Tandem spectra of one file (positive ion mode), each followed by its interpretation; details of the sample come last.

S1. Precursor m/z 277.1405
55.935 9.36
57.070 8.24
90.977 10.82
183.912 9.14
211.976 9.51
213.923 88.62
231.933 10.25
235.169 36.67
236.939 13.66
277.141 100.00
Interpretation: Likely inorganic or metal-containing ion. Confidence 0.80. Observed at 161 s.

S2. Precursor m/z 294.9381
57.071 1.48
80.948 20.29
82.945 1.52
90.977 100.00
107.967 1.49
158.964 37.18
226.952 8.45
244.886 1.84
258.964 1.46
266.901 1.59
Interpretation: Likely inorganic or metal-containing ion. Confidence 0.80. Observed at 17 s.

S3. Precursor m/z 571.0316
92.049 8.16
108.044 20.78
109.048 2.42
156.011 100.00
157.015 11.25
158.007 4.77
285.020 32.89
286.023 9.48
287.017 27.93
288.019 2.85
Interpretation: Ion formula probably C20H19Cl2N8O4S2+. What was isolated is the M+2 isotope of that ion. Confidence 0.65. Observed at 146 s.

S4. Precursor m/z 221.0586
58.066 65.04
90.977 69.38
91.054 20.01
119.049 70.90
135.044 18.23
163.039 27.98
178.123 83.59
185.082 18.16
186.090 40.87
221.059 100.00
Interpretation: Composition C10H10ClN4+; not identified further. A better scan would help confirm this. Observed at 68 s.

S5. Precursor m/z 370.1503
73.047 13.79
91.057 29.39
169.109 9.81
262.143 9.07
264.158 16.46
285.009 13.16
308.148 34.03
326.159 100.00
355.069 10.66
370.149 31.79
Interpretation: Precursor loses CO2 to 326.159. Ranked ion formulas (unconfirmed): C17H24NO8+ (score 0.36, explains 54%). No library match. Observed at 57 s.

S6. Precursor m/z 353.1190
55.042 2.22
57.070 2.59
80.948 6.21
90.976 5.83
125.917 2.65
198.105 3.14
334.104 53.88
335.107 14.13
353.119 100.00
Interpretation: Ranked ion formulas (unconfirmed): C19H15F2N4O+ (score 0.32, explains 54%). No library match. Observed at 230 s.

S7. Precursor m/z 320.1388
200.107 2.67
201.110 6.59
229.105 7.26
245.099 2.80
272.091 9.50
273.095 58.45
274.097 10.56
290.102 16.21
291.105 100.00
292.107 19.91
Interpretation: Ion formula probably C19H18N3O2+. Much of the strong signal is not assigned to this ion. Observed at 216 s.

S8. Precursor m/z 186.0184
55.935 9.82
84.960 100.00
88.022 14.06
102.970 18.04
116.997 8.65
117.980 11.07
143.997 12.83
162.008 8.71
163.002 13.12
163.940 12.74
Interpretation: Likely calcium adduct ion: CaC4H8N3O3+. Confidence 0.61. Observed at 200 s.

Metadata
Organism: Mus musculus
MS platform: Q Exactive
Material: feces
Run type: standard
Method: C18 UHPLC, Q Exactive, positive mode
Strain: C57BL/6N
Project: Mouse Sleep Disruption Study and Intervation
